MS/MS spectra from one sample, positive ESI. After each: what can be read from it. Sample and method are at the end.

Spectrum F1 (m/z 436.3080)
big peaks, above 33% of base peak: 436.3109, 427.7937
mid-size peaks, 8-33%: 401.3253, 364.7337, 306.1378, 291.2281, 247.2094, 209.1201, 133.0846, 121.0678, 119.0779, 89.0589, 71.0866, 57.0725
By mass alone: 89.0589 C4H9O2+, 71.0866 C5H11+. Possible markers: 89.0589 (polyethylene glycol unit). Retention 76 s.

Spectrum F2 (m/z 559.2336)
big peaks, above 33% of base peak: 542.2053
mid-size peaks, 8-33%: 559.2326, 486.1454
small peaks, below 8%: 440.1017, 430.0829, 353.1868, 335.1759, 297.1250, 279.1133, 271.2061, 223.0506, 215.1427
Ranked ion formulas (unconfirmed): C34H31N4O4+ 0.43. Retention 91 s.

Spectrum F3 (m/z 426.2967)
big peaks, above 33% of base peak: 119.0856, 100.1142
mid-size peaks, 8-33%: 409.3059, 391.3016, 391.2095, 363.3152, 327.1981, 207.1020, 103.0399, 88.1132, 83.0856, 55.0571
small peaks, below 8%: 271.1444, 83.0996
By mass alone: 119.0856 C9H11+, 103.0399 C4H7O3+, 88.1132 C5H14N+, 83.0856 C6H11+. Retention 92 s.

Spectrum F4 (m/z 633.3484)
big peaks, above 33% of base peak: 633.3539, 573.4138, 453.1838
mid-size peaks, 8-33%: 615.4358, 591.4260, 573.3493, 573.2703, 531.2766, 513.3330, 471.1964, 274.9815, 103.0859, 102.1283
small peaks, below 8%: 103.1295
By mass alone: 103.0859 C4H11N2O+, 102.1283 C6H16N+. Retention 133 s.

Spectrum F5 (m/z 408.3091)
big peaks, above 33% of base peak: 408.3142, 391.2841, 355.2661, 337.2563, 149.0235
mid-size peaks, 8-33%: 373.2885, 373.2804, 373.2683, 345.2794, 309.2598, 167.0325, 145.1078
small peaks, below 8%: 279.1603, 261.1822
Composition C24H42NO4+; not identified further. A better scan would help confirm this. Retention 34 s.

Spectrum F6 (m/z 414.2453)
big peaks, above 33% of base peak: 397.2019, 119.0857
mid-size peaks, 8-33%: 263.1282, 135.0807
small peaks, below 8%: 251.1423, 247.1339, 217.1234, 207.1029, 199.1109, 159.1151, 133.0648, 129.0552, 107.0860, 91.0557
By mass alone: 119.0857 C9H11+, 107.0860 C8H11+. Retention 57 s.

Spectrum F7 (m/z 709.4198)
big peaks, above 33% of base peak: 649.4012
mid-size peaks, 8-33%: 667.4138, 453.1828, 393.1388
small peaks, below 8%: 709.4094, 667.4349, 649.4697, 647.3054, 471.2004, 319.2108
Neutral losses: C2H2O to 667.4138, C2H4O2 to 649.4012. Retention 137 s.

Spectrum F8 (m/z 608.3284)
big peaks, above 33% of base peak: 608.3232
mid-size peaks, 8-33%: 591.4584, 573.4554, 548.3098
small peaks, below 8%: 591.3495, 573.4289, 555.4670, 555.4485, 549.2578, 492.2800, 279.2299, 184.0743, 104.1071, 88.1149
Neutral losses: C3H9N to 549.2578, C2H4O2 to 548.3098. By mass alone: 104.1071 C5H14NO+. Possible markers: 104.1071 (choline). Retention 114 s.

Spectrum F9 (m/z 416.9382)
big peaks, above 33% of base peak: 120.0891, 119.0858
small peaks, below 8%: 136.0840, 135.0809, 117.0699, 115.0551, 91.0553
By mass alone: 135.0809 C9H11O+, 119.0858 C9H11+. Retention 39 s.

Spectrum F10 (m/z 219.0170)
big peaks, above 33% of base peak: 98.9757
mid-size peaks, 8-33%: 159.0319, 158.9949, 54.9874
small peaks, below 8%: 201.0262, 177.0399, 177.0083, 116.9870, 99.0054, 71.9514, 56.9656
Reads as metal adduct ion. Retention 179 s.

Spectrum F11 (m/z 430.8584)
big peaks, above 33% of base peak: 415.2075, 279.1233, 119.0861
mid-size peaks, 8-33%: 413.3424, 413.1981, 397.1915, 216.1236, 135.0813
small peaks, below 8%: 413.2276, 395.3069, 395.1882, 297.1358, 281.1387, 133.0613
By mass alone: 135.0813 C9H11O+, 119.0861 C9H11+. Retention 39 s.

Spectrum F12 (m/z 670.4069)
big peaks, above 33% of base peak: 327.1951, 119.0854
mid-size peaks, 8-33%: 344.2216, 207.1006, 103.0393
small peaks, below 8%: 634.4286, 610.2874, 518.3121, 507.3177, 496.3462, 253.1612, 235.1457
By mass alone: 119.0854 C9H11+, 103.0393 C4H7O3+. Retention 98 s.

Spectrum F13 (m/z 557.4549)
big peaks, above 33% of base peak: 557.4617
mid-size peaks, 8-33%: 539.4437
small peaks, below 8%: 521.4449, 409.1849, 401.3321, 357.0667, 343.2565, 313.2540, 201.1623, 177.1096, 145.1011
Neutral losses: H2O to 539.4437. By mass alone: 145.1011 C11H13+. Retention 156 s.

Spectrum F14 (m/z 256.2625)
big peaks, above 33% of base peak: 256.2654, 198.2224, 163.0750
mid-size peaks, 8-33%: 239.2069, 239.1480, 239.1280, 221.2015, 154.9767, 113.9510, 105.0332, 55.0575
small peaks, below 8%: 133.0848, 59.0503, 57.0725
Tentative composition C16H34NO+. The call may need more than this one scan. Retention 69 s.

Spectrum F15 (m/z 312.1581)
big peaks, above 33% of base peak: 312.1617 [C19H22NO3+ (precursor)], 227.0703 [C14H11O3+ loss of C5H11N], 169.0647 [C12H9O+ loss of C7H13NO2], 141.0700 [C11H9+ loss of C8H13NO3]
mid-size peaks, 8-33%: 199.0762 [C13H11O2+ loss of C6H11NO], 197.0596 [C13H9O2+ loss of C6H13NO], 112.0760 [C6H10NO+]
small peaks, below 8%: 295.2002, 277.2195, 230.1045, 217.1907, 161.0577, 131.0482 [C9H7O+ loss of C10H15NO2], 115.0551 [C9H7+ loss of C10H15NO3]
Likely Piperettine, O=C(C=CC=CC=Cc1ccc2c(c1)OCO2)N1CCCCC1 (C19H21NO3, [M+H]+). Likely class: Benzodioxoles. Retention 48 s.
Possible structures for C19H21NO3 [M+H]+ (probability): Piperettine, O=C(C=CC=CC=Cc1ccc2c(c1)OCO2)N1CCCCC1 0.71; not listed 0.29

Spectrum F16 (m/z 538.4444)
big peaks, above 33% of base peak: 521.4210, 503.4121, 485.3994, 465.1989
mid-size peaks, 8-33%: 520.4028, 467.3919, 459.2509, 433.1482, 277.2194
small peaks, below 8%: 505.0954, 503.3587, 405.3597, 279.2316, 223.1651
Neutral losses: NH3 to 521.4210. Ranked ion formulas (unconfirmed): C32H60NO5+ 0.83. Top candidate: [M+NH4]+ of C32H56O5. Assuming C32H60NO5+: main product ions: 521.4210 C32H57O5+, 503.4121 C32H55O4+, 485.3994 C32H53O3+, 467.3919 C32H51O2+, 405.3597 C23H49O5+, 279.2316 C18H31O2+. Retention 95 s.

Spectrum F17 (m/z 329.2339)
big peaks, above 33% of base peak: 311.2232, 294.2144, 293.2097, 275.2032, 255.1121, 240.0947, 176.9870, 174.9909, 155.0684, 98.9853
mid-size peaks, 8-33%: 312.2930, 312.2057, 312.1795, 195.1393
Neutral losses: H2O to 311.2232, 3 H2O to 275.2032. Retention 33 s.

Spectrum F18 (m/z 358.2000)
big peaks, above 33% of base peak: 207.1013 [C12H15O3+ loss of C9H13NO]
mid-size peaks, 8-33%: 341.0941, 133.0642 [C9H9O+]
small peaks, below 8%: 341.1745 [C21H25O4+ loss of NH3], 256.9659, 196.9187, 151.0755 [C9H11O2+], 107.0863
Likely formula C21H24O4 ([M+NH4]+, ion C21H28NO4+). Likely class: Benzene and substituted derivatives. Retention 74 s.

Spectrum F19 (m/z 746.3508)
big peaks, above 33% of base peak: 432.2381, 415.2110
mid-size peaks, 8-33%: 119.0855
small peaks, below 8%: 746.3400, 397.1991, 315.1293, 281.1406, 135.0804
By mass alone: 119.0855 C9H11+. Ranked ion formulas (unconfirmed): C35H57NO14P+ 0.09. Retention 42 s.

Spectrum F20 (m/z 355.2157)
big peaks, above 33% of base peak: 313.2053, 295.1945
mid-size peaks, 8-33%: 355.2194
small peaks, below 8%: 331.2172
Neutral losses: C2H2O to 313.2053, C2H4O2 to 295.1945. Ranked ion formulas (unconfirmed): C17H31N4O2S+ 0.10. Retention 137 s.

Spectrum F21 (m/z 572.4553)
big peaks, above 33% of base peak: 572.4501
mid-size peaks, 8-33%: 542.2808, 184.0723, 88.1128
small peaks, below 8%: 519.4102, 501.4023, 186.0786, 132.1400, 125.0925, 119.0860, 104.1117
By mass alone: 119.0860 C9H11+, 88.1128 C5H14N+. Retention 93 s.

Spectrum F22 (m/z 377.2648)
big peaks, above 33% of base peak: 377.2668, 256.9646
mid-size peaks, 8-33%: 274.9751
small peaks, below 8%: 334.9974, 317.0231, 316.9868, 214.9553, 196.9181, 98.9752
Tentative composition C21H38NaO4+. Another ion of the same compound would help confirm this. Some main peaks are unassigned, so the spectrum may be mixed. Retention 141 s.

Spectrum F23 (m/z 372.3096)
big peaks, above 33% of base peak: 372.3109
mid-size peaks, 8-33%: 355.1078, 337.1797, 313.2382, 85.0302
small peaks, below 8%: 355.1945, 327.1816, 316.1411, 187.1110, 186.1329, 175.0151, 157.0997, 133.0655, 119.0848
Tentative composition C21H42NO4+. Retention 59 s.

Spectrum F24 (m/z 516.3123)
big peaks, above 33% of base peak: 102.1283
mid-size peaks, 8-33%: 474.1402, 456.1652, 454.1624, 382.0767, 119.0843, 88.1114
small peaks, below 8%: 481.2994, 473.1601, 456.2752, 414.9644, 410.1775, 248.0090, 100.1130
By mass alone: 102.1283 C6H16N+, 100.1130 C6H14N+, 88.1114 C5H14N+. Retention 50 s.

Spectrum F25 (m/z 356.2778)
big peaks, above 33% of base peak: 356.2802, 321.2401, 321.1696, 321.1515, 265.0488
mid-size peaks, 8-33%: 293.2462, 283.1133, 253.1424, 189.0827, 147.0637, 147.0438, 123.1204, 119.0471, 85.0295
Tentative composition C20H38NO4+. A better scan would help confirm this. Retention 33 s.

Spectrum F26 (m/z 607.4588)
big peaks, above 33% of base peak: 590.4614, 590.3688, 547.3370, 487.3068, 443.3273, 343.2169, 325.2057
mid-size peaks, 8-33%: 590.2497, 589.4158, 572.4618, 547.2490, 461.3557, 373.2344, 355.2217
Not annotated. Retention 152 s.

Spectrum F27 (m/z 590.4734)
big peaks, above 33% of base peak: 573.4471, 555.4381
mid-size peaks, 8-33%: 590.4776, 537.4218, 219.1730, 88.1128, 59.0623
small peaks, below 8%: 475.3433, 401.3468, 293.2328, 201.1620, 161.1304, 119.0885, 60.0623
Tentative composition C36H64NO5+. A better scan would help confirm this. Retention 153 s.

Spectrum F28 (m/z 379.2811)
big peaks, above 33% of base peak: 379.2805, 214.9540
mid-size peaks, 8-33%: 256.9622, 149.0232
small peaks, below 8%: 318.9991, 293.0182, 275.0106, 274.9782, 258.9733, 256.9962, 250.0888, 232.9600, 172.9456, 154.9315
Composition C21H40NaO4+; not identified further. Another ion of the same compound would help confirm this. Retention 179 s.

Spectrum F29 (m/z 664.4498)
big peaks, above 33% of base peak: 664.4537 [C34H67NO9P+ (precursor)]
mid-size peaks, 8-33%: 184.0723 [C5H15NO4P+]
small peaks, below 8%: 647.3563, 628.3974, 628.3762, 604.3844, 583.3487, 543.3323, 125.0004 [C2H6O4P+], 119.0841
Tentative composition C34H67NO9P+. A better scan would help confirm this. Retention 181 s.

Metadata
Sample origin: Homo sapiens
Time: visit 4
Clinical group: metabolic syndrome
Material: plasma
Data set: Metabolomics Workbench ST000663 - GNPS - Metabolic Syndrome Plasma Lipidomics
